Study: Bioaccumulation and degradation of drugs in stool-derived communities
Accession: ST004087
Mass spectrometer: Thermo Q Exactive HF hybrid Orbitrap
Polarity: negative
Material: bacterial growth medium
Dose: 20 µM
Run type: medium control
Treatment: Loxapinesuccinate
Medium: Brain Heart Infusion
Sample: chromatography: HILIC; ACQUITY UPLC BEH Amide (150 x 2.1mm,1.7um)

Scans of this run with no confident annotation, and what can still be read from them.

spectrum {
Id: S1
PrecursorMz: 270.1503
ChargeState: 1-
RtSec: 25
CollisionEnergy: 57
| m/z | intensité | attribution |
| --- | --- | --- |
| 54.9647 | 106 |  |
| 92.9492 | 97 |  |
| 156.0808 | 405 | C11H10N- |
| 270.1491 | 999 | C17H20NO2- (precursor) |
}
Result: Tentative composition C17H20NO2-.

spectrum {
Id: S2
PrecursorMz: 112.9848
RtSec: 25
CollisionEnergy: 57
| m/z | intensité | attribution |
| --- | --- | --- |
| 68.9948 | 999 | CF3- |
| 112.9849 | 34 | C2F3O2- (precursor) |
}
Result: [M-H]- of C2HF3O2, probably Trifluoroacetic acid, O=C(O)C(F)(F)F. A better scan would help confirm this.
Candidates for C2HF3O2 [M-H]-, with the chance of each: Trifluoroacetic acid, O=C(O)C(F)(F)F, p=0.77 | none of these, p=0.23

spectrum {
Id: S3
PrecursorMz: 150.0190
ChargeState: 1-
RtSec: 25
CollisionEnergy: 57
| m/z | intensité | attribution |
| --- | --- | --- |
| 94.0004 | 32 |  |
| 94.0290 | 71 | C5H4NO- |
| 95.0124 | 72 | C5H3O2- |
| 107.0367 | 79 |  |
| 108.0447 | 276 |  |
| 109.0161 | 68 |  |
| 122.0320 | 87 |  |
| 123.0080 | 999 |  |
| 123.0319 | 44 |  |
| 150.0186 | 871 | C7H4NO3- (precursor) |
}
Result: Tentative composition C7H4NO3-.
Candidates for C7H5NO3 [M-H]-, with the chance of each: N-(3,6-dioxocyclohexa-1,4-dien-1-yl)formamide, O=CNC1=CC(=O)C=CC1=O, p=0.07 | 1,3-benzoxazole-4,7-diol, Oc1ccc(O)c2ocnc12, p=0.06 | O=CNC1=CC(=O)C(=O)C=C1 (in silico), p=0.05 | 1,3-benzoxazole-6,7-diol, Oc1ccc2ncoc2c1O, p=0.03 | none of these, p=0.79

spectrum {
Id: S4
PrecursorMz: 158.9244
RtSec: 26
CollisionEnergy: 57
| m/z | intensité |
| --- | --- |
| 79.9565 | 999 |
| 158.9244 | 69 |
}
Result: Tentatively (sulfodisulfanyl)methane, CSSS(=O)(=O)O (CH4O3S3, [M-H]-). A better scan would help confirm this.
Candidates for CH4O3S3 [M-H]-, with the chance of each: (sulfodisulfanyl)methane, CSSS(=O)(=O)O, p=0.69 | none of these, p=0.31

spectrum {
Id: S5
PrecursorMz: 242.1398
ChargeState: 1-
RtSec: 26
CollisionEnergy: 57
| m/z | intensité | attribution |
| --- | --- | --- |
| 57.9748 | 33 |  |
| 79.9565 | 66 |  |
| 88.9105 | 31 |  |
| 147.0315 | 89 |  |
| 162.0554 | 431 | C9H8NO2- |
| 167.1736 | 32 |  |
| 170.1545 | 93 | C10H20NO- |
| 183.8480 | 49 |  |
| 198.1496 | 999 | C11H20NO2- |
| 242.1417 | 39 |  |
}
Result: Tentative composition C12H20NO4-.

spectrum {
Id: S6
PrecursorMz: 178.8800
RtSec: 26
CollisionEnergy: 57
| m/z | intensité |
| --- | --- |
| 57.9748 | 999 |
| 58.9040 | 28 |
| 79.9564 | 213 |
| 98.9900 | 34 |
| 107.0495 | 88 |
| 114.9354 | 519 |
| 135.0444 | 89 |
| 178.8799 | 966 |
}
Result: Likely inorganic or metal-containing ion.

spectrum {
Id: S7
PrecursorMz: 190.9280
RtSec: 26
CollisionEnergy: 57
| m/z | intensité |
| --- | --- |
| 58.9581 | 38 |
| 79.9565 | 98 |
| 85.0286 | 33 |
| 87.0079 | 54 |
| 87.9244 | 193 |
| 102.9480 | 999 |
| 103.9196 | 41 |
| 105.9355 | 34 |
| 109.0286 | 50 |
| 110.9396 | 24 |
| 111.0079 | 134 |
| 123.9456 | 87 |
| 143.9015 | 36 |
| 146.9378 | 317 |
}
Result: Likely inorganic or metal-containing ion.

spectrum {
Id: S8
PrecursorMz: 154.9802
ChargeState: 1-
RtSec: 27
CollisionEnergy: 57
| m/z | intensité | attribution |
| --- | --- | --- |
| 56.9792 | 55 | C2HS- |
| 70.9952 | 396 | C3H3S- |
| 80.9640 | 47 |  |
| 95.0132 | 91 | C5H3O2- |
| 98.9900 | 110 | C4H3OS- |
| 110.9895 | 36 | C5H3OS- |
| 126.9851 | 444 | C5H3O2S- |
| 154.9803 | 999 | C6H3O3S- (precursor) |
}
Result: Ion C6H3O3S-, likely [M-H]- of C6H4O3S; structure open.
Candidates for C6H4O3S [M-H]-, with the chance of each: 2-hydroxy-6-sulfanylcyclohexa-2,5-diene-1,4-dione, O=C1C=C(O)C(=O)C(S)=C1, p=0.19 | 2-hydroxy-3-sulfanylcyclohexa-2,5-diene-1,4-dione, O=C1C=CC(=O)C(S)=C1O, p=0.19 | thieno[3,2-b]furan-2,5-diol, Oc1cc2sc(O)cc2o1, p=0.04 | none of these, p=0.58

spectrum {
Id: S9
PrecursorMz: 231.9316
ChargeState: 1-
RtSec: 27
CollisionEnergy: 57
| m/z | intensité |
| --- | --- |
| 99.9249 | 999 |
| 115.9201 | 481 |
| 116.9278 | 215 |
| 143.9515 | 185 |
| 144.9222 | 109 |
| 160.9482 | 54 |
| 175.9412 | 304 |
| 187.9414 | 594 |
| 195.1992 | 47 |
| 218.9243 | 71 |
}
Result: Likely inorganic or metal-containing ion.

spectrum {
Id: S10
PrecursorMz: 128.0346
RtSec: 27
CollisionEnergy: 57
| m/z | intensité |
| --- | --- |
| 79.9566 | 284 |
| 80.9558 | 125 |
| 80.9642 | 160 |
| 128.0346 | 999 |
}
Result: Tentative composition C5H6NO3-.

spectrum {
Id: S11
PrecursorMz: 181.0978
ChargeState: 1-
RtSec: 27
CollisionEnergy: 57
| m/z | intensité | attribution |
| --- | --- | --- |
| 51.0339 | 43 |  |
| 68.9946 | 59 |  |
| 71.0891 | 41 |  |
| 77.9397 | 42 |  |
| 92.9190 | 617 |  |
| 93.9852 | 47 |  |
| 112.9852 | 64 |  |
| 114.9642 | 42 |  |
| 121.0286 | 152 | C7H5O2- |
| 121.9470 | 43 |  |
| 123.0191 | 88 | C5H3N2O2- |
| 136.9095 | 262 |  |
| 137.0349 | 999 | C6H5N2O2- |
| 137.0714 | 396 | C7H9N2O- |
| 149.0236 | 140 |  |
| 155.8431 | 56 |  |
| 164.9141 | 49 |  |
| 181.0977 | 846 | C9H13N2O2- (precursor) |
}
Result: Ion C9H13N2O2-, likely [M-H]- of C9H14N2O2; structure open.
Candidates for C9H14N2O2 [M-H]-, with the chance of each: 5-pentan-2-yl-1H-pyrimidine-2,4-dione, CCCC(C)c1c[nH]c(=O)[nH]c1=O, p=0.26 | CCC1(CC)C(=O)NC(=O)N=C1C (in silico), p=0.07 | 6-methyl-5-(2-methylpropyl)-1H-pyrimidine-2,4-dione, Cc1[nH]c(=O)[nH]c(=O)c1CC(C)C, p=0.05 | 5,5-diethyl-2-methyl-1H-pyrimidine-4,6-dione, CCC1(CC)C(=O)N=C(C)NC1=O, p=0.03 | none of these, p=0.59

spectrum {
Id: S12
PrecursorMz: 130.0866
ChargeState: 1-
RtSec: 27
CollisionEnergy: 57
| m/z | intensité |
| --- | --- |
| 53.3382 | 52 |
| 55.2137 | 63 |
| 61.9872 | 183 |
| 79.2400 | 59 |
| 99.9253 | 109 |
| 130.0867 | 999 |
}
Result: Tentative composition C6H12NO2-. A better scan would help confirm this.

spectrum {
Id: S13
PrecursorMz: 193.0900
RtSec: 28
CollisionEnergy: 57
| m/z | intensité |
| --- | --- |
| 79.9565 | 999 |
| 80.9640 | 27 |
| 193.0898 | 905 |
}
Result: Ion C8H17O3S-, likely [M-H]- of C8H18O3S; structure open.
Candidates for C8H18O3S [M-H]-, with the chance of each: octane-1-sulfonic acid, CCCCCCCCS(=O)(=O)O, p=0.21 | none of these, p=0.79

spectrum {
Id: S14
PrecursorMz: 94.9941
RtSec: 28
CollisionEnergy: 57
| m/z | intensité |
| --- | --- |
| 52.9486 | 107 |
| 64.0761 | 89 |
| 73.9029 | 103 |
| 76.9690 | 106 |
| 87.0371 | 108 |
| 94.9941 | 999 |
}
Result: Likely inorganic or metal-containing ion.

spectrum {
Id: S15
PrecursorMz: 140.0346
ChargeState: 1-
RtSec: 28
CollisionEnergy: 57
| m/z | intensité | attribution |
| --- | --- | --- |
| 96.0081 | 133 | C4H2NO2- |
| 124.0034 | 172 |  |
| 125.0112 | 237 |  |
| 140.0345 | 999 | C6H6NO3- (precursor) |
}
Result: Ion C6H6NO3-, likely [M-H]- of C6H7NO3; structure open.
